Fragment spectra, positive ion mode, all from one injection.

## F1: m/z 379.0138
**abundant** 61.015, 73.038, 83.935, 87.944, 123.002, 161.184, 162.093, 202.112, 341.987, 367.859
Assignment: Reads as inorganic or metal-containing ion. A better scan would help confirm this. The spectrum may be mixed. RT = 29.8 min Energy setting: 21.

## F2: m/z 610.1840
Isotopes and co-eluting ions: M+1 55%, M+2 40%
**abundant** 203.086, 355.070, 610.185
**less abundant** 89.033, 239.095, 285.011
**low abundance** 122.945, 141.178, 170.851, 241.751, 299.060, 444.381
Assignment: Reads as siloxane background ion. RT = 29.8 min Energy setting: 21.

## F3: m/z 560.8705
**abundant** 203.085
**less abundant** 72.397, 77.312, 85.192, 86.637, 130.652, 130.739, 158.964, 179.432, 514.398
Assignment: Tentative composition C20H11BrKO8S2+. A better scan would help confirm this. RT = 29.8 min Energy setting: 21.

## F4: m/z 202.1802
**abundant** 170.154 [C10H20NO+ loss of CH4O], 184.170 [C11H22NO+ loss of H2O], 200.062
**less abundant** 49.074, 72.020, 202.180 [C11H24NO2+ precursor]
Assignment: Ion C11H24NO2+, likely [M+H]+ of C11H23NO2; structure open. RT = 29.8 min Energy setting: 21.
Chance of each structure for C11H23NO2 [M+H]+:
11-aminoundecanoicacid, NCCCCCCCCCCC(=O)O 0.30
other 0.70

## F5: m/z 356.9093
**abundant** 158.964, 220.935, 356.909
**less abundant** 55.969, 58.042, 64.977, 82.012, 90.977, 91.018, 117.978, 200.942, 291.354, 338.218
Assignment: Reads as inorganic or metal-containing ion. RT = 29.8 min Energy setting: 21.

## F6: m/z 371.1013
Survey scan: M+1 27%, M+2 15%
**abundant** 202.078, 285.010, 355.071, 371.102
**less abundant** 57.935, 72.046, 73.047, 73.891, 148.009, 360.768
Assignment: Reads as siloxane background ion. A better scan would help confirm this. RT = 29.9 min Energy setting: 21.

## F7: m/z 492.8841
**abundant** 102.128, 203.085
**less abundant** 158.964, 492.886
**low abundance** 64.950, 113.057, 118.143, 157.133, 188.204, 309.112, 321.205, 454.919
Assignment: Unknown. The spectrum may be mixed. RT = 29.9 min Energy setting: 21.

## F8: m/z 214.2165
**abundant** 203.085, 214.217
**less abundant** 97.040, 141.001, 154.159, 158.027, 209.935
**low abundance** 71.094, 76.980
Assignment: Tentative composition C13H28NO+. This spectrum alone may not be enough to confirm it. RT = 29.9 min Energy setting: 21.

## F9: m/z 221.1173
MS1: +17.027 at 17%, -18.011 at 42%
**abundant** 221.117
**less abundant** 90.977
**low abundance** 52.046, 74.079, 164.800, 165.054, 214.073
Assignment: Tentative composition C13H17O3+. A better scan would help confirm this. RT = 30.0 min Energy setting: 21.

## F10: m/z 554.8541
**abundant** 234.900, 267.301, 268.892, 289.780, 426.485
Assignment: Reads as inorganic or metal-containing ion. RT = 30.0 min Energy setting: 21.

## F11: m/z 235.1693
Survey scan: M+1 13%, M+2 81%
**abundant** 235.169 [C15H23O2+ precursor]
**low abundance** 57.070 [C4H9+ loss of C11H14O2], 81.038, 147.854, 179.107 [C11H15O2+ loss of C4H8]
Assignment: [M+H]+ of C15H22O2; a weak lead is 3,5-Ditert-butyl-4-hydroxybenzaldehyde, CC(C)(C)c1cc(C=O)cc(C(C)(C)C)c1O or something close to it. RT = 30.0 min Energy setting: 21.
Chance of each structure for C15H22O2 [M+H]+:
3,5-Ditert-butyl-4-hydroxybenzaldehyde, CC(C)(C)c1cc(C=O)cc(C(C)(C)C)c1O 0.36
3,5-Di-tert-butylsalicylaldehyde, CC(C)(C)c1cc(C=O)c(O)c(C(C)(C)C)c1 0.10
6-tert-butyl-2,2-dimethyl-3,4-dihydrochromen-7-ol, CC1(C)CCc2cc(C(C)(C)C)c(O)cc2O1 0.03
other 0.51

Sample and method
Source: Homo sapiens; human cytomegalovirus
MS platform: Thermo Orbitrap Exploris 240
Dose: 100 ug/mL
Method: positive mode, reversed phase C18
Treatment: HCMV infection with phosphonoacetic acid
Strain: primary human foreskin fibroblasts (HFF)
Material: cultured primary fibroblast cells
Time: 72 hours post infection
Dataset: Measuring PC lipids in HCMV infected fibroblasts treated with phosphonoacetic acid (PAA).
